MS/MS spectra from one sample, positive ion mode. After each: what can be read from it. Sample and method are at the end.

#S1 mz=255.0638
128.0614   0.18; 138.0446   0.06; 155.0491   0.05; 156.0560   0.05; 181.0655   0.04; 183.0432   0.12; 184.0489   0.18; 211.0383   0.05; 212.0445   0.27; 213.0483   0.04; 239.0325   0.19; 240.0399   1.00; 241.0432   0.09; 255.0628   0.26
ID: Likely formula C15H10O4 ([M+H]+, ion C15H11O4+). Class: Anthracenes. (p = 0.86). RT 3.0 min.
Ranked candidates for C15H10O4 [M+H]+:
- 0.21 2-Hydroxy-1-methoxy anthraquinone, COc1c(O)ccc2c1C(=O)c1ccccc1C2=O
- 0.05 1-Hydroxy-2-methoxyanthraquinone, COc1ccc2c(c1O)C(=O)c1ccccc1C2=O
- 0.74 not listed

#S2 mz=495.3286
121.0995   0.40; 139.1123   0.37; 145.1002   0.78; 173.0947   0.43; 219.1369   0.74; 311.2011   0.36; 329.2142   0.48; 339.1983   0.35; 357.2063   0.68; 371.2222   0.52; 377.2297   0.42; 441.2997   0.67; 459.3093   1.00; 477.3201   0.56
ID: [M+H]+ of C28H46O7; best candidate, uncertain: CC(CC(O)C(C)(O)C1CCC2(O)C3=C(CCC12C)C1(C)CC(O)C(O)CC1C(=O)C3)C(C)(C)O. Class: Steroids and steroid derivatives. (p = 0.54). RT 2.4 min.
Ranked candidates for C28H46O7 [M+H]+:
- 0.54 CC(CC(O)C(C)(O)C1CCC2(O)C3=C(CCC12C)C1(C)CC(O)C(O)CC1C(=O)C3)C(C)(C)O
- 0.20 Panuosterone, CC(C)C(C)(O)CC(O)C(C)(O)C1CCC2(O)C3=CC(=O)C4CC(O)C(O)CC4(C)C3CCC12C
- 0.09 makisterone B, CC(CO)C(C)CC(O)C(C)(O)C1CCC2(O)C3=CC(=O)C4CC(O)C(O)CC4(C)C3CCC12C
- 0.04 CC(CO)CC(C)C(O)C(C)(O)C1CCC2(O)C3=CC(=O)C4CC(O)C(O)CC4(C)C3CCC12C
- 0.13 not listed

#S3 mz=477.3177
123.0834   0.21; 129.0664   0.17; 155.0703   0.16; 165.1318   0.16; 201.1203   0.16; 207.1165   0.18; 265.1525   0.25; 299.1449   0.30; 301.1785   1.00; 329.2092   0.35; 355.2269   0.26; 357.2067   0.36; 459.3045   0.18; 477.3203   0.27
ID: Neutral losses: H2O to 459.3045. Composition C28H45O6+; not identified further. Class: Steroids and steroid derivatives. (p = 0.98). RT 2.5 min.
Ranked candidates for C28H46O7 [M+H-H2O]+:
- 0.30 Panuosterone, CC(C)C(C)(O)CC(O)C(C)(O)C1CCC2(O)C3=CC(=O)C4CC(O)C(O)CC4(C)C3CCC12C
- 0.09 Makisteron-A, CC(CC(O)C(C)(O)C1CCC2(O)C3=CC(=O)C4CC(O)C(O)CC4(C)C3CCC12C)C(C)(C)O
- 0.06 makisterone B, CC(CO)C(C)CC(O)C(C)(O)C1CCC2(O)C3=CC(=O)C4CC(O)C(O)CC4(C)C3CCC12C
- 0.04 CC(CO)CC(C)C(O)C(C)(O)C1CCC2(O)C3=CC(=O)C4CC(O)C(O)CC4(C)C3CCC12C
- 0.04 COC(C)(C)CCC(O)C(C)(O)C1CCC2(O)C3=CC(=O)C4CC(O)C(O)CC4(C)C3CCC12C
- 0.47 not listed

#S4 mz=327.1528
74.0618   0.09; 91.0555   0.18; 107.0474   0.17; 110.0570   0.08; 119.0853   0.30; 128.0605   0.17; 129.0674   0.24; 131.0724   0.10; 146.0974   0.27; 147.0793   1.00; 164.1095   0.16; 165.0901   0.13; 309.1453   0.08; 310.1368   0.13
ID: [M+H]+ of C15H22N2O6; best candidate, uncertain: CC(NC(=O)C(N)CC(O)C(=O)O)C(O)C12CC1CC=CC2=O. Class: Carboxylic acids and derivatives. (p = 0.55). RT 1.3 min.
Ranked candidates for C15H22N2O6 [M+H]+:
- 0.55 CC(NC(=O)C(N)CC(O)C(=O)O)C(O)C12CC1CC=CC2=O
- 0.45 not listed

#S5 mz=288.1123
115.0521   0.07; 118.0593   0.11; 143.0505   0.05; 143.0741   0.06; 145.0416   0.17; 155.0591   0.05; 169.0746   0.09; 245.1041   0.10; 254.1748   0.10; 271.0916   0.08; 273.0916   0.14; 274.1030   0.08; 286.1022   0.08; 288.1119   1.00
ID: Neutral losses: HNCO to 245.1041. Composition C18H14N3O+; not identified further. RT 3.4 min.

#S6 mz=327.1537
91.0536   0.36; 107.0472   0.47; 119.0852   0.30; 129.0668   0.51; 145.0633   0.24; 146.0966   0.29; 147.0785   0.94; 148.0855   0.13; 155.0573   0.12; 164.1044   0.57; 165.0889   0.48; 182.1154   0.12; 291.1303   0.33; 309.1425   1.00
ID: Neutral losses: H2O to 309.1425, 2 H2O to 291.1303. Likely CC(NC(=O)C(N)CC(O)C(=O)O)C(O)C12CC1CC=CC2=O (C15H22N2O6, [M+H]+). Class: Carboxylic acids and derivatives. (p = 0.86). RT 0.6 min.
Ranked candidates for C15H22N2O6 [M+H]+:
- 0.86 CC(NC(=O)C(N)CC(O)C(=O)O)C(O)C12CC1CC=CC2=O
- 0.04 CC(NC(=O)C(O)CC(N)C(=O)O)C(=O)C1C2CCCC(=O)C21
- 0.10 not listed

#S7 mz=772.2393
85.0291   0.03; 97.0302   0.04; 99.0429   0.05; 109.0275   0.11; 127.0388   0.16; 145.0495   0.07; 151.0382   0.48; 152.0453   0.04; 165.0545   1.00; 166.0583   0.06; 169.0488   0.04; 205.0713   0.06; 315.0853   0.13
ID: Ion formula probably C37H42NO17+. (p = 0.83). RT 3.3 min.

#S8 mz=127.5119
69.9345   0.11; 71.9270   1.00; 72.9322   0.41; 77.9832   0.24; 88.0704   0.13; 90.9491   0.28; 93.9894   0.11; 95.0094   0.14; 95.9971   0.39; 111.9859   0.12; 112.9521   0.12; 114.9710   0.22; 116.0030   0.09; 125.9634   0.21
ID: Reads as inorganic or metal-containing ion. This scan alone may not settle the call. (p = 0.65). RT 7.8 min.

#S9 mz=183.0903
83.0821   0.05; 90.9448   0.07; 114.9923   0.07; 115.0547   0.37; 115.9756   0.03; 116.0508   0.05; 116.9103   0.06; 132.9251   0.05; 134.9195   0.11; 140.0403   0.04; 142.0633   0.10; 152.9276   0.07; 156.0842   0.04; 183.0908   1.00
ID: [M+H]+ of C12H10N2; best candidate, uncertain: Harman, Cc1nccc2c1[nH]c1ccccc12. (p = 0.58). RT 2.0 min.
Ranked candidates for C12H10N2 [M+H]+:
- 0.58 Harman, Cc1nccc2c1[nH]c1ccccc12
- 0.05 Marinoquinoline A, Cc1nc2ccccc2c2cc[nH]c12
- 0.37 not listed

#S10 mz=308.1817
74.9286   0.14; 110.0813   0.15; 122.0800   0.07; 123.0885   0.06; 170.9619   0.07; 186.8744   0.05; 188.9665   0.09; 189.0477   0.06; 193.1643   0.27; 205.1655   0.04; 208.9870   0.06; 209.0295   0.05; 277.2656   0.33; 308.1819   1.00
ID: Ion formula probably C15H27NNaO4+. This ion alone may not settle the call. RT 3.3 min.

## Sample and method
MS platform: Maxis II HD Bruker q-TOF
Preparation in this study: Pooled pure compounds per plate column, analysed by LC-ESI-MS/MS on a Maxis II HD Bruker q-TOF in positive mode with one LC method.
Study design: A spectral library of natural product standards from the NIH NGC collection, analysed by untargeted LC-MS/MS in positive ionization mode. Each run is a pooled well of pure compounds from a 96-well plate, so there are no experimental groups to compare.
Run details: material: 8-hydroxy-3-(4-oxopentyl)-3,4-dihydroisochromen-1-one; run type: standard
Study: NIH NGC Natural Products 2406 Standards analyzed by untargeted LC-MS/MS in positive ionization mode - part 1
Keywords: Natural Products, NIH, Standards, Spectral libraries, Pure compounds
